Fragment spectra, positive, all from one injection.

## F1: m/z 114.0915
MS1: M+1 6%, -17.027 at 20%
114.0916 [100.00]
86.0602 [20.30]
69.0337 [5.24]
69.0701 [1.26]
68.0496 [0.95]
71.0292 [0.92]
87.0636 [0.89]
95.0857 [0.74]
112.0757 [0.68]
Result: Tentatively 1-Ethyl-2-pyrrolidinone, CCN1CCCC1=O (C6H11NO, [M+H]+). Estimated probability 0.63. Eluted at 4.6 min. Collision energy 53.
Ranked candidates for C6H11NO [M+H]+: 0.63 1-Ethyl-2-pyrrolidinone, CCN1CCCC1=O | 0.37 none of these
Fragment ions: 68.0496 = C4H6N+ | 69.0337 = C4H5O+ | 69.0701 = C5H9+ | 86.0602 = C4H8NO+ | 114.0916 = C6H12NO+ precursor

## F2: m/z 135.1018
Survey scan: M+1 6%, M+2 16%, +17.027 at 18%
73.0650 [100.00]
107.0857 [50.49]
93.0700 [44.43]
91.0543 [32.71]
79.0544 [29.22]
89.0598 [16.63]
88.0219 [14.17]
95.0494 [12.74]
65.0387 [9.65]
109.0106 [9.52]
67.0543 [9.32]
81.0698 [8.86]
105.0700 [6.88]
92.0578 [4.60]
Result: Likely 2-(2-Ethoxyethoxy)ethanol, CCOCCOCCO (C6H14O3, [M+H]+). Eluted at 4.5 min. Collision energy 53.

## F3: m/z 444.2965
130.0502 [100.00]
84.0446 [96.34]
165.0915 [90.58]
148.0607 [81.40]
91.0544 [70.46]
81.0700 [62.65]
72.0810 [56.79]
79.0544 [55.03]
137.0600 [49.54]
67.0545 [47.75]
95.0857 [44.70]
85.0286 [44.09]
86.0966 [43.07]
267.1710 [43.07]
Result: Best ion formula, uncertain: C23H42NO7+. This spectrum alone may not be enough to confirm it. Estimated probability 0.79. The spectrum may be mixed. Eluted at 4.5 min. Collision energy 53.
Fragment ions: 67.0545 = C5H7+ | 79.0544 = C6H7+ | 81.0700 = C6H9+ | 85.0286 = C4H5O2+ | 91.0544 = C7H7+ | 95.0857 = C7H11+ | 137.0600 = C8H9O2+ | 165.0915 = C10H13O2+

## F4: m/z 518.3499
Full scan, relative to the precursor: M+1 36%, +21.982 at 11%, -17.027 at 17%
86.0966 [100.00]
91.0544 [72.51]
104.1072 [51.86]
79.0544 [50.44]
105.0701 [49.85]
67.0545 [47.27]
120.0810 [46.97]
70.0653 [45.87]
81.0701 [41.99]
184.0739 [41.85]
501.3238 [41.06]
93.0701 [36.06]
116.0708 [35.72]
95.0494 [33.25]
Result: Precursor loses NH3 to 501.3238. Low-mass fragments fit 120.0810 C8H10N+, 116.0708 C5H10NO2+, 105.0701 C8H9+, 104.1072 C5H14NO+, 95.0494 C6H7O+, 93.0701 C7H9+, 91.0544 C7H7+, 86.0966 C5H12N+, 81.0701 C6H9+, 79.0544 C6H7+, 70.0653 C4H8N+, 67.0545 C5H7+. Tentative formulas, best first: C30H48NO6+ (87% of fragment height). Eluted at 4.5 min. Collision energy 53.

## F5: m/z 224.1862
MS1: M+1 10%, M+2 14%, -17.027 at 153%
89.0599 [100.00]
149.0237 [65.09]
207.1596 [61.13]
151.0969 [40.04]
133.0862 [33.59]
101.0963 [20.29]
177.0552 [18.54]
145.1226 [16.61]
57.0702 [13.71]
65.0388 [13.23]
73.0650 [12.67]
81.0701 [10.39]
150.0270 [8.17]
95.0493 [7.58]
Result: Likely Triethylene glycol monobutyl ether, CCCCOCCOCCOCCO (C10H22O4, [M+NH4]+). Class: Organooxygen compounds. Estimated probability 0.90. Eluted at 4.5 min. Collision energy 53.
Ranked candidates for C10H22O4 [M+NH4]+: 0.90 Triethylene glycol monobutyl ether, CCCCOCCOCCOCCO | 0.10 none of these
Fragment ions: 57.0702 = C4H9+ (piece *CCCC) | 65.0388 = C5H5+ | 73.0650 = C4H9O+ (piece *OCCCC) | 81.0701 = C6H9+ | 89.0599 = C4H9O2+ (piece *CCOCCO) | 95.0493 = C6H7O+ | 101.0963 = C6H13O+ (piece *CCOCCCC) | 145.1226 = C8H17O2+ (piece *CCOCCOCCCC) | 151.0969 = C6H15O4+ (piece *OCCOCCOCCO) | 207.1596 = C10H23O4+

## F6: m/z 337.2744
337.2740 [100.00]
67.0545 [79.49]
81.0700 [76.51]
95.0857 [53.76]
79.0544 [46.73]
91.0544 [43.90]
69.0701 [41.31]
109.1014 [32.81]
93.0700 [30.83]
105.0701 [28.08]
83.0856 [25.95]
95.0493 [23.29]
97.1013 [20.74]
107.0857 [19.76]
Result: Low-mass fragments fit 109.1014 C8H13+, 107.0857 C8H11+, 105.0701 C8H9+, 97.1013 C7H13+, 95.0857 C7H11+, 95.0493 C6H7O+, 93.0700 C7H9+, 91.0544 C7H7+, 83.0856 C6H11+, 81.0700 C6H9+, 79.0544 C6H7+, 69.0701 C5H9+, 67.0545 C5H7+. The spectrum may be mixed. Eluted at 4.5 min. Collision energy 53.

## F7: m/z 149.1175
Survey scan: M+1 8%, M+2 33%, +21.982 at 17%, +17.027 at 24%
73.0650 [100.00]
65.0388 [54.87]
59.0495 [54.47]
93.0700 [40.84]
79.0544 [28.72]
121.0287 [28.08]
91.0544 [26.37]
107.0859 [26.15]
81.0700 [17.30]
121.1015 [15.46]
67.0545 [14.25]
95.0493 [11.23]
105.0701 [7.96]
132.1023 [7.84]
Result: C7H17O3+; most likely C7H16O3 as [M+H]+. No structure assigned. Class: Organooxygen compounds. Estimated probability 0.89. Eluted at 4.5 min. Collision energy 53.
Fragment ions: 59.0495 = C3H7O+ | 65.0388 = C5H5+ | 67.0545 = C5H7+ | 73.0650 = C4H9O+ | 79.0544 = C6H7+ | 81.0700 = C6H9+

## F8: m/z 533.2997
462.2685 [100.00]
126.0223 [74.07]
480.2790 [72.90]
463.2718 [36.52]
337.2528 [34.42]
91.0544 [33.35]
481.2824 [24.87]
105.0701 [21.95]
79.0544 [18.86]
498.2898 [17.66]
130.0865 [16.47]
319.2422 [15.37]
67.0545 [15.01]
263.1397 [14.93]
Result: Low-mass fragments fit 130.0865 C6H12NO2+, 105.0701 C8H9+, 91.0544 C7H7+, 79.0544 C6H7+, 67.0545 C5H7+. The spectrum may be mixed. Eluted at 4.5 min. Collision energy 53.

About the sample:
Study organism: Mus musculus
Mass spectrometer: Thermo Q Exactive Orbitrap
This injection: chromatography: HILIC; Merck SeQuant ZIC-pHILIC (150 x 2.1mm,5um); material: Feces
Dataset: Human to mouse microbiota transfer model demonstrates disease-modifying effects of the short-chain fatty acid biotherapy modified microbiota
